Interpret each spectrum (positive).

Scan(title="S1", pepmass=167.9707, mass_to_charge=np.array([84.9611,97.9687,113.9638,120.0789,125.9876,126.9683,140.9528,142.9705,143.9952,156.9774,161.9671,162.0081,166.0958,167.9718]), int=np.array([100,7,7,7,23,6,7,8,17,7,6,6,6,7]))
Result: Reads as inorganic or metal-containing ion. Estimated probability 0.65. It comes off at 15.0 min.

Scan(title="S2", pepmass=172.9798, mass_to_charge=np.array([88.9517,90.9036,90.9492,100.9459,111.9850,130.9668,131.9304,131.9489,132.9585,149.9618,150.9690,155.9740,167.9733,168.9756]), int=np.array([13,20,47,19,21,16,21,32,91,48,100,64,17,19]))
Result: Reads as inorganic or metal-containing ion. Estimated probability 0.65. It comes off at 15.0 min.

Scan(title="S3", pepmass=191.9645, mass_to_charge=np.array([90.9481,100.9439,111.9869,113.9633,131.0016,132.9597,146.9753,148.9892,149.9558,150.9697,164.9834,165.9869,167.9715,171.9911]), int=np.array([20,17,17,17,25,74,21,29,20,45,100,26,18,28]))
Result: Reads as inorganic or metal-containing ion. Estimated probability 0.65. It comes off at 15.0 min.

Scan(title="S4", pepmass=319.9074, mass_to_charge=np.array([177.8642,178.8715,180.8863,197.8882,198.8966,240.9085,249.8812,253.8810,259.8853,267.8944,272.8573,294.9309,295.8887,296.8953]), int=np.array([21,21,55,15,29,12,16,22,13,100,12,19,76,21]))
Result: Reads as inorganic or metal-containing ion. Estimated probability 0.65. It comes off at 15.0 min.

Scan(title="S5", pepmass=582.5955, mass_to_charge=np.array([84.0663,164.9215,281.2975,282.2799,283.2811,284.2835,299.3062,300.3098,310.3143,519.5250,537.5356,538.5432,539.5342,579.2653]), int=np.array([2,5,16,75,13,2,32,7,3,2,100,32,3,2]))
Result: Likely N-[2-(hexadecanoylamino)ethyl]octadecanamide, CCCCCCCCCCCCCCCCCC(=O)NCCNC(=O)CCCCCCCCCCCCCCC or a close isomer (C36H72N2O2, [M+NH4]+). Estimated probability 0.73. It comes off at 14.5 min.
Structure candidates for C36H72N2O2 [M+NH4]+, most likely first: N-[2-(hexadecanoylamino)ethyl]octadecanamide, CCCCCCCCCCCCCCCCCC(=O)NCCNC(=O)CCCCCCCCCCCCCCC: 0.73; none of these: 0.27
Annotated peaks: 537.5356 C34H69N2O2+ loss of C2H7N; 299.3062 C18H39N2O+; 282.2799 C18H36NO+

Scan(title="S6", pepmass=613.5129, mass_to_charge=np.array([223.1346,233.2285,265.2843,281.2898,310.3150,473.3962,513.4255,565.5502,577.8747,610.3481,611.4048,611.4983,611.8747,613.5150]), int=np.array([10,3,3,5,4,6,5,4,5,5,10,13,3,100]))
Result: Tentative composition C38H70NaO4+. This scan alone may not settle the call. It comes off at 14.4 min.

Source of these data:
Organism or sample type: Mus musculus
Instrument: maXis
Study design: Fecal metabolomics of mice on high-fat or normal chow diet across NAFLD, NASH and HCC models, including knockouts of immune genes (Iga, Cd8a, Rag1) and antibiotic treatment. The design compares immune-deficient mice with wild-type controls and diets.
Sample metadata: time: 11 months; antibiotics: none; extract: ethanol-water (9:1); treatment: high-fat diet; material: feces; strain: C57Bl/6; genotype: wild type; health: NASH, obesity, HCC; method: reverse phase C18, ESI positive, maXis Impact HD
Project: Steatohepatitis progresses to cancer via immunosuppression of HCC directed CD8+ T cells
